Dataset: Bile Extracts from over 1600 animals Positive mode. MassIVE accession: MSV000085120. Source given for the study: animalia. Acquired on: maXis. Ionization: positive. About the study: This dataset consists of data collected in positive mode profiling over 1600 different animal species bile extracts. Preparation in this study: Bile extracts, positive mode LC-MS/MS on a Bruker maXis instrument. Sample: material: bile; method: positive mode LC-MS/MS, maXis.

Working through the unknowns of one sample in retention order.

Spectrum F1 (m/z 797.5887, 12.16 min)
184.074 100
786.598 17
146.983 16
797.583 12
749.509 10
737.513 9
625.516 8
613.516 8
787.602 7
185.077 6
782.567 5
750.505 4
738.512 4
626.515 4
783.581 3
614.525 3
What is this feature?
Tentative composition C45H83NO8P+.

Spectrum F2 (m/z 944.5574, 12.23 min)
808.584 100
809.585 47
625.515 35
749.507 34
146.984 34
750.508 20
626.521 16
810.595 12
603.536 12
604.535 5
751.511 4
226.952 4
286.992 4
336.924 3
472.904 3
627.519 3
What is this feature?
Tentatively CCCCCC=CCC=CCCCCCCCC(=O)OC(COC(=O)CCCCCCCCCCCCCCCCC)COP(=O)(O)OCCNCC1(O)OCC(O)C(O)C1O or a related isomer (C47H88NO13P, [M+K]+). Another ion of the same compound would help confirm this.

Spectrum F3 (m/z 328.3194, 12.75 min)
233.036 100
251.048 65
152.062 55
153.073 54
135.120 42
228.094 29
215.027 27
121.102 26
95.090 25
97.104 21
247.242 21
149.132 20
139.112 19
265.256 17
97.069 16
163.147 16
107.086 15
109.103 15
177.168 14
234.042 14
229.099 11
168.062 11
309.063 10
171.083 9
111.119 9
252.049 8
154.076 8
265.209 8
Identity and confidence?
Peaks explained: 247.242 C18H31+, 121.102 C9H13+. Likely formula C20H38O2 ([M+NH4]+, ion C20H42NO2+). Some main peaks are unassigned, so the spectrum may be mixed.

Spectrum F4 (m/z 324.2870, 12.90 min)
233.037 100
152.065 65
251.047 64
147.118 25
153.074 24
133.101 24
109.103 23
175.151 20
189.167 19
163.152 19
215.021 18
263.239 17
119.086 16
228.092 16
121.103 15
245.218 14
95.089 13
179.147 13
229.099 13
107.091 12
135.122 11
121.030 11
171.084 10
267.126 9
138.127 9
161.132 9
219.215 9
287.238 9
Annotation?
Low-mass fragments fit 119.086 C9H11+. No confident formula. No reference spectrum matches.

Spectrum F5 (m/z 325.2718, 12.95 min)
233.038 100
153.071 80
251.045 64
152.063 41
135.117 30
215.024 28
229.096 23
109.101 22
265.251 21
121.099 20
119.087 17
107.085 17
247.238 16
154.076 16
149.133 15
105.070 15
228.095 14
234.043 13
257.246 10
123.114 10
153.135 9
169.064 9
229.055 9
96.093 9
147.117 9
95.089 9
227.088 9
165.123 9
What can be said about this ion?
Precursor loses C2H4O2 to 265.251. Low-mass fragments fit 149.133 C11H17+, 135.117 C10H15+, 109.101 C8H13+. No confident formula. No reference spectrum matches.

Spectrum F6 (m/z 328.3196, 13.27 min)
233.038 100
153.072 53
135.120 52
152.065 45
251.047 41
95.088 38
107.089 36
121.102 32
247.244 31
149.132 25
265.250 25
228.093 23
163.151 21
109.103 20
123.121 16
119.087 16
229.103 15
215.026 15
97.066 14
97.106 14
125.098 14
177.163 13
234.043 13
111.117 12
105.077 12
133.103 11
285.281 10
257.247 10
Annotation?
Assigned ions: 265.250 C18H33O+, 177.163 C13H21+, 149.132 C11H17+, 121.102 C9H13+. Likely formula C20H38O2 ([M+NH4]+, ion C20H42NO2+). Some main peaks are unassigned, so the spectrum may be mixed.

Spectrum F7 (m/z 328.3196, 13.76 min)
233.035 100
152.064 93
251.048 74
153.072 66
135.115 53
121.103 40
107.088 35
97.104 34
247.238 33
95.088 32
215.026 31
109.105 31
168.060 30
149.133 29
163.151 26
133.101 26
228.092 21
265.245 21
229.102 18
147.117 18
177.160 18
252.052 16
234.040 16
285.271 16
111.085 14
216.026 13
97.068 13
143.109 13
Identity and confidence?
Likely formula C20H38O2 ([M+NH4]+, ion C20H42NO2+). Some main peaks are unassigned, so the spectrum may be mixed.
